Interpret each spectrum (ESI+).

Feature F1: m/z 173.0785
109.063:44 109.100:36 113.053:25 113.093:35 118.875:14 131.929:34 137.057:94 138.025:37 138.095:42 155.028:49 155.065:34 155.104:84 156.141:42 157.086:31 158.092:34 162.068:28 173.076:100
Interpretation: Neutral losses: 2 H2O to 137.057, CH2O2 + H2O to 109.063. Formula: undetermined. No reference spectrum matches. RT = 0.9 min

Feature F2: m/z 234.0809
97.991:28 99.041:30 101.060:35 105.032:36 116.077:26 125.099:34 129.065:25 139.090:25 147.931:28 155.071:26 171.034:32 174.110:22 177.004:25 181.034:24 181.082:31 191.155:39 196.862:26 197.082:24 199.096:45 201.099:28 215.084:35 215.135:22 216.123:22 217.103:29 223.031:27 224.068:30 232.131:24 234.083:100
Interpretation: Low-mass fragments fit 155.071 C8H11O3+, 101.060 C5H9O2+. Formula: undetermined. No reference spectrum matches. RT = 1.2 min

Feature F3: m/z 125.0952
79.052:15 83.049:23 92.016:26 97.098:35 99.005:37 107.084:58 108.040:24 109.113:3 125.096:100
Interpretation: Neutral losses: H2O to 107.084. Low-mass fragments fit 83.049 C5H7O+. Formula: undetermined. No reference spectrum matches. RT = 1.2 min

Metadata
Species: Homo sapiens
Mass spectrometer: maXis
Preparation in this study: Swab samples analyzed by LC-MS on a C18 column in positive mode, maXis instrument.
Material: skin swab, eye
Method: C18 column, positive mode, maXis
Dataset: Surferbiome London
